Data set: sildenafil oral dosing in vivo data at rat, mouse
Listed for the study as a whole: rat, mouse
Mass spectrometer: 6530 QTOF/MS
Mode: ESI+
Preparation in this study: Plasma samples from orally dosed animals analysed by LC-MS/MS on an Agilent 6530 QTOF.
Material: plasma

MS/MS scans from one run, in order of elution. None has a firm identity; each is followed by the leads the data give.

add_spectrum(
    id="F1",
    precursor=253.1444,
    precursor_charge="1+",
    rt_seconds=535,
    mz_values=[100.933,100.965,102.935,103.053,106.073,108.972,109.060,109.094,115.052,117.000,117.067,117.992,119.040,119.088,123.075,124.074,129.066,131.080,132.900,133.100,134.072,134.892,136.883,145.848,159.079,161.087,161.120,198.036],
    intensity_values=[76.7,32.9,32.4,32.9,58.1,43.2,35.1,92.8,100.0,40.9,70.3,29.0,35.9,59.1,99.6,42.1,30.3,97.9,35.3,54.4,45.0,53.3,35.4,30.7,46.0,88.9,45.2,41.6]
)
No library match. No confident formula.

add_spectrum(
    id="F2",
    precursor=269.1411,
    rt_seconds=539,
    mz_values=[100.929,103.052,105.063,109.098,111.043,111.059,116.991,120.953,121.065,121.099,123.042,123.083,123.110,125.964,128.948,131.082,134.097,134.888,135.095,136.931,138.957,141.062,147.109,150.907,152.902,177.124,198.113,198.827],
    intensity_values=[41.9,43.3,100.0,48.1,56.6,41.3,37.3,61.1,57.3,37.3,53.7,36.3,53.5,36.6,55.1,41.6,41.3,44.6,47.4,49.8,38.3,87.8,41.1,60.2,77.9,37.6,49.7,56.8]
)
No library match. No confident formula. Low-mass fragments fit 134.097 C9H12N+, 121.065 C8H9O+.

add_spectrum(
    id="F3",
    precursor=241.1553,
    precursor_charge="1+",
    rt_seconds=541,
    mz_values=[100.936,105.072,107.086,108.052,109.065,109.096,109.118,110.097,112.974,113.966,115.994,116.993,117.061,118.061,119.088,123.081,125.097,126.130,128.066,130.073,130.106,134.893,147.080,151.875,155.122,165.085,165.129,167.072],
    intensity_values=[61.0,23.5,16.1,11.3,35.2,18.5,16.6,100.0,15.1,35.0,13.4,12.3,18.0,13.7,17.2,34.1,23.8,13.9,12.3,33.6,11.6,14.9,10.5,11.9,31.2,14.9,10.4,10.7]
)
Ion formula probably C12H21N2O3+. A better scan would help confirm this. Much of the strong signal is not assigned to this ion.

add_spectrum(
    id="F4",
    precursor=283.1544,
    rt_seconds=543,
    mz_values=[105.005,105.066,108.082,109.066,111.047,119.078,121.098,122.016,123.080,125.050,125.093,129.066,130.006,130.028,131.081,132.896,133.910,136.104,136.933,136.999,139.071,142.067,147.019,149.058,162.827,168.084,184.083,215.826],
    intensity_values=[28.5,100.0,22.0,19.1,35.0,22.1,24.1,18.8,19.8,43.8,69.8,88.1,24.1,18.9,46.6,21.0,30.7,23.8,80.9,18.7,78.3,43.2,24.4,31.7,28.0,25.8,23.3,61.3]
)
Ion formula probably C15H23O5+. A better scan would help confirm this. Much of the strong signal is not assigned to this ion.

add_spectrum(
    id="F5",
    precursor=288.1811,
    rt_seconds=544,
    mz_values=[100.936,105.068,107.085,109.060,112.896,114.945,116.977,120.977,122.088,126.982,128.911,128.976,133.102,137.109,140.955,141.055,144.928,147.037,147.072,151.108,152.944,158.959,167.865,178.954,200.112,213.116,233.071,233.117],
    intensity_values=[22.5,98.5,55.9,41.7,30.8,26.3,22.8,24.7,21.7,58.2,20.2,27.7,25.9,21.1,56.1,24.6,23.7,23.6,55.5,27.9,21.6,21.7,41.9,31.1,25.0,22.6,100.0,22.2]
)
Ion formula probably C14H26NO5+. Much of the strong signal is not assigned to this ion.

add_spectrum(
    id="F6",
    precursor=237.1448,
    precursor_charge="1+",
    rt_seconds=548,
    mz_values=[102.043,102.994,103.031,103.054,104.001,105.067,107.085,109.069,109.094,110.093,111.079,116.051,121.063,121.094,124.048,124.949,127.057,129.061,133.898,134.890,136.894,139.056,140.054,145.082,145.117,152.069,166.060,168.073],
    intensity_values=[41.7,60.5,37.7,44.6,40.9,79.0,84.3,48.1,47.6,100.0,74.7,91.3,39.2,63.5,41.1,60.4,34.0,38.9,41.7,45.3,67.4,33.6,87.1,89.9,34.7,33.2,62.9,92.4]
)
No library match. No confident formula.

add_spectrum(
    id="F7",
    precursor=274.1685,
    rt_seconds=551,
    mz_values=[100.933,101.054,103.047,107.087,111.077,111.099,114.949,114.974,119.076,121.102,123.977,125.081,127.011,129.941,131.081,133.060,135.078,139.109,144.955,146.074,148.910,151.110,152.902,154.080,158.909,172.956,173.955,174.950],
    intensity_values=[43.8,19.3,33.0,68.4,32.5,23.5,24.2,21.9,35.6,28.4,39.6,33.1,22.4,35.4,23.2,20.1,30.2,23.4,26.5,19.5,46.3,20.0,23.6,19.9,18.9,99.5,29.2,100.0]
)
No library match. No confident formula. Low-mass fragments fit 121.102 C9H13+.

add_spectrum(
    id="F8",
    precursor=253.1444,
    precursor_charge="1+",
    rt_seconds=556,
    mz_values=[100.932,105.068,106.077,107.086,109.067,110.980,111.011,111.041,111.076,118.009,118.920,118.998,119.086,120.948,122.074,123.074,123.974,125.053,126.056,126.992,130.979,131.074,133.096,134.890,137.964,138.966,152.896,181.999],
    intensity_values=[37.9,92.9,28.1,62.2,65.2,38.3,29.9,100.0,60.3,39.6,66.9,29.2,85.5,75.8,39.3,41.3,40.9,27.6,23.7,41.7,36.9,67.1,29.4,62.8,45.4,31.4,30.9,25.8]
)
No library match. No confident formula. Precursor loses C6H10O4 to 107.086. Low-mass fragments fit 119.086 C9H11+, 107.086 C8H11+.

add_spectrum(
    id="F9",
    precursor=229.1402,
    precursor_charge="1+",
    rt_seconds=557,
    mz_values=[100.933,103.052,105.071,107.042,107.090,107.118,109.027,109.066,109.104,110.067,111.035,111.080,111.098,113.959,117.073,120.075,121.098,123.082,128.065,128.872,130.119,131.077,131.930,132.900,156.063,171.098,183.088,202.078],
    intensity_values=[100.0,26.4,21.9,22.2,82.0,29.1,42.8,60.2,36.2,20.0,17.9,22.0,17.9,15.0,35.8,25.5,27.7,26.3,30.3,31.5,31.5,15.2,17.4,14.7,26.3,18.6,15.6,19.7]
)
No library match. No confident formula.

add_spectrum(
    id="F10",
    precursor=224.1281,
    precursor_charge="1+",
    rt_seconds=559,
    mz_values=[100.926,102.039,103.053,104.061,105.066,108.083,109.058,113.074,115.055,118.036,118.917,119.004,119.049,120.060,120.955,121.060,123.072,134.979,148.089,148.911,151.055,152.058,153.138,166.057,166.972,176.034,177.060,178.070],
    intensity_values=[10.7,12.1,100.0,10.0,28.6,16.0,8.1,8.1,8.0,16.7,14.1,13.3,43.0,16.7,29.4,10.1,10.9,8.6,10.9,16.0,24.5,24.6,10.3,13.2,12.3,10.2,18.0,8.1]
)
Ion formula probably C12H18NO3+. Much of the strong signal is not assigned to this ion.

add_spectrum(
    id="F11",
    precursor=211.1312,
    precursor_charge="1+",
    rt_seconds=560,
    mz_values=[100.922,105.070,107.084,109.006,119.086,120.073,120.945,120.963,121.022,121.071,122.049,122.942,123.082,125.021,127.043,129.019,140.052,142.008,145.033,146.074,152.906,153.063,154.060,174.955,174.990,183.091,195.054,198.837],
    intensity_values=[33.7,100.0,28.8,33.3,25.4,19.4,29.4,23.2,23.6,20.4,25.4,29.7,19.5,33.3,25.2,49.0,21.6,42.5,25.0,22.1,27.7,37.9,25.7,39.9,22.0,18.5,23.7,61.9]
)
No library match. No confident formula. Low-mass fragments fit 105.070 C8H9+.

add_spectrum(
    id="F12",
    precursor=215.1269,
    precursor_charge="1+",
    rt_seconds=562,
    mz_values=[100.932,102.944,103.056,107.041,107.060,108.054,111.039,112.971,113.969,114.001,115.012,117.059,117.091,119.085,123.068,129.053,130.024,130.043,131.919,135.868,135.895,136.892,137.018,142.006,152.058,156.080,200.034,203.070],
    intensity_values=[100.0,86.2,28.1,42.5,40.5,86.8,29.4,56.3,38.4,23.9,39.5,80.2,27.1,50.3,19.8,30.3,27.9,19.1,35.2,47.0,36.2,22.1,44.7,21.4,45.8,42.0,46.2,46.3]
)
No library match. No confident formula. Low-mass fragments fit 117.091 C6H13O2+.

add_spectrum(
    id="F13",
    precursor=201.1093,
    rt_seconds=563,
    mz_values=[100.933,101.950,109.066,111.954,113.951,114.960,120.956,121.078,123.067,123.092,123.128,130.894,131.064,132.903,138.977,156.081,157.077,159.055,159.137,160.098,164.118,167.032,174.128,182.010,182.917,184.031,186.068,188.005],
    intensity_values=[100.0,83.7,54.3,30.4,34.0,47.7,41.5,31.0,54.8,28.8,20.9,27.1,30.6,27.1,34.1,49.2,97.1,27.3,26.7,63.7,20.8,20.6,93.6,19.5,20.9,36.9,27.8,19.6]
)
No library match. No confident formula. Low-mass fragments fit 164.118 C9H14N3+.

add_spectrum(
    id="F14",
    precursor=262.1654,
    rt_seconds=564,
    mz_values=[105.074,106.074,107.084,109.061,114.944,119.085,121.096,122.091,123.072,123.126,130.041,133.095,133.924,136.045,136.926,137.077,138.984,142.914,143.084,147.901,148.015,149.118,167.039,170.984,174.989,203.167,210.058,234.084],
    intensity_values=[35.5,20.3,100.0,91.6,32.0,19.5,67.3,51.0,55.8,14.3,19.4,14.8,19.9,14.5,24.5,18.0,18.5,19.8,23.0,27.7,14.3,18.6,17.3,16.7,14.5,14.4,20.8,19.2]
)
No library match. No confident formula. Low-mass fragments fit 149.118 C7H17O3+.

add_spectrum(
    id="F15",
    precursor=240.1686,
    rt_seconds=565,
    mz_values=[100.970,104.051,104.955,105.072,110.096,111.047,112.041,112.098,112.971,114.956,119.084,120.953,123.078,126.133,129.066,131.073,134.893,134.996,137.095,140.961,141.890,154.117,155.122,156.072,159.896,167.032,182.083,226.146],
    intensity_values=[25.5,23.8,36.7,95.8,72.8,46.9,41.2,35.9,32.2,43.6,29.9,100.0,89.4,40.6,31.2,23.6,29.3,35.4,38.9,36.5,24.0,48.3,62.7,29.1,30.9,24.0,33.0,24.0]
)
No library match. No confident formula. Low-mass fragments fit 129.066 C5H9N2O2+, 110.096 C7H12N+.

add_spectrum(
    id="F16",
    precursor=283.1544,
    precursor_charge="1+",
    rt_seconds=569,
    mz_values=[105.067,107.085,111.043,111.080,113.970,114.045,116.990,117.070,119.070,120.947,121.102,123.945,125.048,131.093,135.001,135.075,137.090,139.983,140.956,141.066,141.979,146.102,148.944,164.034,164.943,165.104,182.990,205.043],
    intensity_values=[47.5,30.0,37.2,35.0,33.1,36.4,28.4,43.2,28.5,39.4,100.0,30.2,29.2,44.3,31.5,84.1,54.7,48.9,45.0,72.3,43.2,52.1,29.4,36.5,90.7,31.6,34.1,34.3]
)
Ion formula probably C15H23O5+. Much of the strong signal is not assigned to this ion.

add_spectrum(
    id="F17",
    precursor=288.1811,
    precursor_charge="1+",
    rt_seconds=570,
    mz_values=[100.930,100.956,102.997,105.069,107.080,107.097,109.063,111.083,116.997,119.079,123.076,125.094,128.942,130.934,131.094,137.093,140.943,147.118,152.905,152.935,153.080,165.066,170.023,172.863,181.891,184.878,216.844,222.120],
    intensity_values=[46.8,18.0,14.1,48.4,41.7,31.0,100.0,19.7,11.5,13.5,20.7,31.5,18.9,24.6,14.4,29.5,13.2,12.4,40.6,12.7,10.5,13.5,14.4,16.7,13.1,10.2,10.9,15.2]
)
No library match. No confident formula.

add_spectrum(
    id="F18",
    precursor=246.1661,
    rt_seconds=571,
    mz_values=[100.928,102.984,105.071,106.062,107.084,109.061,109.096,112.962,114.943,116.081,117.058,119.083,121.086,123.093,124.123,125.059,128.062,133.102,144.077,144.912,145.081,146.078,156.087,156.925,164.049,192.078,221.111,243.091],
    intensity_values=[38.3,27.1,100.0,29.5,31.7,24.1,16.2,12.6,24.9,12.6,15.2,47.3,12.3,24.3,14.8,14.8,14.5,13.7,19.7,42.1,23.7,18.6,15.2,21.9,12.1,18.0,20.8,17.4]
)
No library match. No confident formula. Low-mass fragments fit 121.086 C5H13O3+.

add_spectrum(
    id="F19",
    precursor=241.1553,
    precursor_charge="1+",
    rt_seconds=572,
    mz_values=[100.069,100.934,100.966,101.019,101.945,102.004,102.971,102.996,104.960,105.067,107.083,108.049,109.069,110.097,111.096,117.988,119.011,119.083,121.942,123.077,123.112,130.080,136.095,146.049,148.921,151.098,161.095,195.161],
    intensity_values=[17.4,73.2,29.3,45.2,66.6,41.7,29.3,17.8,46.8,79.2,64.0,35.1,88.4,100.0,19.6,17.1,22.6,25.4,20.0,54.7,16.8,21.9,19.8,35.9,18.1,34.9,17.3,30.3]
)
Ion formula probably C12H21N2O3+. Much of the strong signal is not assigned to this ion.
